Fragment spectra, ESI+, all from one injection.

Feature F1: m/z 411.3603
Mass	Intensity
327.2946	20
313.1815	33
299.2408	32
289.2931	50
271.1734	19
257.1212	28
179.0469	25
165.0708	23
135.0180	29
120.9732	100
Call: Ion formula C29H47O+; adduct and structure open. A better scan would help confirm this. Some main peaks are unassigned, so the spectrum may be mixed. tR 18.2 min.

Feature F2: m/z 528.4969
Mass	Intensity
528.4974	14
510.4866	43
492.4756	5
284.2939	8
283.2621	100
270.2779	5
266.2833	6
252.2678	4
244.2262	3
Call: Tentatively the lipid Cer 32:0;O3 (C32H65NO4, [M+H]+). (p = 0.62). tR 18.2 min.
Annotated peaks: 528.4974 C32H66NO4+ precursor; 510.4866 C32H64NO3+ loss of H2O; 492.4756 C32H62NO2+ loss of 2 H2O; 284.2939 C18H38NO+; 283.2621 C18H35O2+; 270.2779 C17H36NO+; 266.2833 C18H36N+; 252.2678 C17H34N+

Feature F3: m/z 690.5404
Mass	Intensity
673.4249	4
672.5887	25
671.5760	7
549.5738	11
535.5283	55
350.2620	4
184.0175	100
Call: Tentative composition C38H77NO7P+. A better scan would help confirm this. tR 18.4 min.

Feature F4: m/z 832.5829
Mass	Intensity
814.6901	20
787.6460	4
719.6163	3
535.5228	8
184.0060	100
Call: Tentative composition C48H83NO8P+. (p = 0.51). tR 18.5 min.
Annotated peaks: 535.5228 C39H67+

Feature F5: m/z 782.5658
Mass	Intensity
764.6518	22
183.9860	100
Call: Tentative composition C44H81NO8P+. tR 18.6 min.

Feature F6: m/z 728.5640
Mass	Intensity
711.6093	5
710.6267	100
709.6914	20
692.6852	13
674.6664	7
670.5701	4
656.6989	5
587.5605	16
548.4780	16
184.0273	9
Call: Tentative composition C41H78NO9+. A better scan would help confirm this. Some main peaks are unassigned, so the spectrum may be mixed. tR 18.7 min.

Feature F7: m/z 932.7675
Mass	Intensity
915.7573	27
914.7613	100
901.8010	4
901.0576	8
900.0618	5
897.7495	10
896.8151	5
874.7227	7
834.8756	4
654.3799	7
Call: Tentative composition C60H102NO6+. tR 18.7 min.

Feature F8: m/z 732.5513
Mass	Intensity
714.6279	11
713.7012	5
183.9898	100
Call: Tentative composition C40H79NO8P+. A better scan would help confirm this. Some main peaks are unassigned, so the spectrum may be mixed. tR 18.7 min.

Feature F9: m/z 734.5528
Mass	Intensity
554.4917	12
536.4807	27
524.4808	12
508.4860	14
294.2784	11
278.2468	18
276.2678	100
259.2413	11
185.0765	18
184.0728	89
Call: Precursor loses C6H12O6 to 554.4917. No confident formula. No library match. tR 18.8 min.

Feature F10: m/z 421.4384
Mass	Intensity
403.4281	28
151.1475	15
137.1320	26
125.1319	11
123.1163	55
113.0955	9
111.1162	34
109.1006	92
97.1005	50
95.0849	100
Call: C29H57O+; most likely C29H56O as [M+H]+. No structure assigned. (p = 0.80). tR 18.8 min.
Ranked candidates for C29H56O [M+H]+: nonacos-10-en-2-one, CCCCCCCCCCCCCCCCCCC=CCCCCCCCC(C)=O, p=0.18; not listed, p=0.82
Annotated peaks: 403.4281 C29H55+ loss of H2O; 151.1475 C11H19+; 137.1320 C10H17+; 125.1319 C9H17+; 123.1163 C9H15+; 113.0955 C7H13O+; 111.1162 C8H15+; 109.1006 C8H13+; 97.1005 C7H13+; 95.0849 C7H11+

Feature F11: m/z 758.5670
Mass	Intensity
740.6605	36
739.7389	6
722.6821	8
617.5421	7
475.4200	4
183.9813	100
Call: Ion formula C42H81NO8P+; adduct and structure open. A better scan would help confirm this. Some main peaks are unassigned, so the spectrum may be mixed. tR 18.9 min.

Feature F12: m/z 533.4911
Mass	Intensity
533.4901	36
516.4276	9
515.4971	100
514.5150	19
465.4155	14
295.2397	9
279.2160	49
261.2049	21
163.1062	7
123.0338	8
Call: Tentative composition C35H65O3+. A better scan would help confirm this. Some main peaks are unassigned, so the spectrum may be mixed. tR 18.9 min.

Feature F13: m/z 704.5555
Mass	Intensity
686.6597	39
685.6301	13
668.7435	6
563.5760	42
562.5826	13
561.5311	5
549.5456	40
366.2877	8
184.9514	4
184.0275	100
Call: C39H79NO7P+; most likely C39H78NO7P as [M+H]+. No structure assigned. Class: Glycerophospholipids. A better scan would help confirm this. (p = 0.86). tR 18.9 min.
Annotated peaks: 563.5760 C38H75O2+; 184.0275 C8H9O3P+•

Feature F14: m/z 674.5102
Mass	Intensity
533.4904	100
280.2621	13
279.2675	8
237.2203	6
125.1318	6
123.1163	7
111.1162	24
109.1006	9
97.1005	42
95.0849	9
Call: C37H73NO7P+; most likely C37H72NO7P as [M+H]+. No structure assigned. Class: Glycerophospholipids. (p = 0.80). tR 19.0 min.
Annotated peaks: 533.4904 C35H65O3+; 280.2621 C18H34NO+; 279.2675 C19H35O+; 237.2203 C16H29O+; 125.1318 C9H17+; 123.1163 C9H15+; 111.1162 C8H15+; 109.1006 C8H13+; 97.1005 C7H13+; 95.0849 C7H11+

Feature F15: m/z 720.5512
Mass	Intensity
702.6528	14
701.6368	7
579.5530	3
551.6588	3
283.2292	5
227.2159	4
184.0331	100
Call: Tentative composition C39H79NO8P+. A better scan would help confirm this. tR 19.0 min.

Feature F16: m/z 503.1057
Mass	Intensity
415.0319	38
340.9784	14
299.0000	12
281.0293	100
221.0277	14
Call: Reads as siloxane background ion. A better scan would help confirm this. (p = 0.93). tR 19.1 min.

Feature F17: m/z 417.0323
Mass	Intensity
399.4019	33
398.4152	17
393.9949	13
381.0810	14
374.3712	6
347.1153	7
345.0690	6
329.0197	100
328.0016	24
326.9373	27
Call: Reads as inorganic or metal-containing ion. A better scan would help confirm this. (p = 0.78). tR 19.2 min.

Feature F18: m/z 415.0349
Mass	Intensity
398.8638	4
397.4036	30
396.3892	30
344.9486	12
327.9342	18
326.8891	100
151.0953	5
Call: Reads as inorganic or metal-containing ion. A better scan would help confirm this. (p = 0.78). tR 19.2 min.

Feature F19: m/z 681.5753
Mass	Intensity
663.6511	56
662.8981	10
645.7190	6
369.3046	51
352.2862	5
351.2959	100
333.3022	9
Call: C40H77N2O6+; most likely C40H76N2O6 as [M+H]+. No structure assigned. Some main peaks are unassigned, so the spectrum may be mixed. tR 19.3 min.

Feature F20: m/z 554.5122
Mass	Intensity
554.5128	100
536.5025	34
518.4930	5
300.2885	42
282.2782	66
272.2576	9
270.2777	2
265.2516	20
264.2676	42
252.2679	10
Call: C34H68NO4+; most likely C34H67NO4 as [M+H]+. No structure assigned. (p = 0.87). tR 19.4 min.
Annotated peaks: 554.5128 C34H68NO4+ precursor; 536.5025 C34H66NO3+ loss of H2O; 518.4930 C34H64NO2+ loss of 2 H2O; 300.2885 C18H38NO2+; 282.2782 C18H36NO+; 272.2576 C16H34NO2+; 265.2516 C18H33O+; 264.2676 C18H34N+; 252.2679 C17H34N+

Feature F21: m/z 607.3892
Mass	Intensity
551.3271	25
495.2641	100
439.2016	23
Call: C38H56O4P+; most likely C38H55O4P as [M+H]+. No structure assigned. Class: Organic phosphoric acids and derivatives. (p = 0.88). tR 19.4 min.
Ranked candidates for C38H55O4P [M+H]+: CC(C)(C)c1ccc(OP(=O)(Oc2ccc(C(C)(C)C)cc2C(C)(C)C)Oc2ccc(C(C)(C)C)cc2C(C)(C)C)cc1 (in silico), p=0.16; (2-tert-butylphenyl) bis(2,4-ditert-butylphenyl) phosphate, CC(C)(C)c1ccc(OP(=O)(Oc2ccccc2C(C)(C)C)Oc2ccc(C(C)(C)C)cc2C(C)(C)C)c(C(C)(C)C)c1, p=0.04; not listed, p=0.80
Annotated peaks: 551.3271 C34H48O4P+ loss of C4H8; 495.2641 C30H40O4P+; 439.2016 C26H32O4P+

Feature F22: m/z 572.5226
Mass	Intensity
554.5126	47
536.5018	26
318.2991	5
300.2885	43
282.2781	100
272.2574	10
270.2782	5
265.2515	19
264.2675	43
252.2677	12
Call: Tentatively the lipid Cer 34:0;O4 (C34H69NO5, [M+H]+). (p = 0.56). tR 19.5 min.
Annotated peaks: 554.5126 C34H68NO4+ loss of H2O; 536.5018 C34H66NO3+ loss of 2 H2O; 318.2991 C18H40NO3+; 300.2885 C18H38NO2+; 282.2781 C18H36NO+; 272.2574 C16H34NO2+; 270.2782 C17H36NO+; 265.2515 C18H33O+; 264.2675 C18H34N+; 252.2677 C17H34N+

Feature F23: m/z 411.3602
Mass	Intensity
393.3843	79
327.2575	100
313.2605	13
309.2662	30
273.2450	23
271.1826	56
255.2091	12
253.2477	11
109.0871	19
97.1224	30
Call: Ion formula C29H47O+; adduct and structure open. A better scan would help confirm this. Some main peaks are unassigned, so the spectrum may be mixed. tR 19.5 min.

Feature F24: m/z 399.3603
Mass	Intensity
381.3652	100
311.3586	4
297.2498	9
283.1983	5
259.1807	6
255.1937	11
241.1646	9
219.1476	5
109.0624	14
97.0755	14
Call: Ion formula C28H47O+; adduct and structure open. A better scan would help confirm this. Some main peaks are unassigned, so the spectrum may be mixed. tR 19.6 min.

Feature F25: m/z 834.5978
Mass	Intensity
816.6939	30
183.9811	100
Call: Tentative composition C48H85NO8P+. tR 19.6 min.

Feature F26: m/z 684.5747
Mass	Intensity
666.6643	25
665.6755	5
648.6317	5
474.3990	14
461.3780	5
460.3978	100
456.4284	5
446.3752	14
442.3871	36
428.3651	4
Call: C40H78NO7+; most likely C40H77NO7 as [M+H]+. No structure assigned. Class: Glycerolipids. A better scan would help confirm this. (p = 0.92). tR 19.7 min.
Annotated peaks: 460.3978 C26H54NO5+; 442.3871 C26H52NO4+

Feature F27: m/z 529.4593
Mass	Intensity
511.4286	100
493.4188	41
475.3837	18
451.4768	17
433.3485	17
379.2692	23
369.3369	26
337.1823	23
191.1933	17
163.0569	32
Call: Ion formula C35H61O3+; adduct and structure open. A better scan would help confirm this. Some main peaks are unassigned, so the spectrum may be mixed. tR 19.8 min.

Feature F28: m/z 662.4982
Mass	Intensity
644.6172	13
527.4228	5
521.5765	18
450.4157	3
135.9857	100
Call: Reads as inorganic or metal-containing ion. A better scan would help confirm this. (p = 0.78). tR 19.8 min.

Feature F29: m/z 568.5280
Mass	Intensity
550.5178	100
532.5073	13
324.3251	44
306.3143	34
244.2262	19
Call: Tentatively the lipid Cer 35:1;O3 (C35H69NO4, [M+H]+). (p = 0.56). tR 19.8 min.
Annotated peaks: 550.5178 C35H68NO3+ loss of H2O; 532.5073 C35H66NO2+ loss of 2 H2O; 324.3251 C21H42NO+; 306.3143 C21H40N+; 244.2262 C14H30NO2+

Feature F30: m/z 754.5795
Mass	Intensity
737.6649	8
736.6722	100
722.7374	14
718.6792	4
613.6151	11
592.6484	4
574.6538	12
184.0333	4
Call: Tentative composition C43H80NO9+. Another ion of the same compound would help confirm this. Some main peaks are unassigned, so the spectrum may be mixed. tR 19.9 min.

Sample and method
Source given for the study: soil microbial community
Acquired on: LTQ Orbitrap Velos Pro
Method: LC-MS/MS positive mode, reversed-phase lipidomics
Time: 20 min after wet-up
Material: arid grassland soil
Treatment: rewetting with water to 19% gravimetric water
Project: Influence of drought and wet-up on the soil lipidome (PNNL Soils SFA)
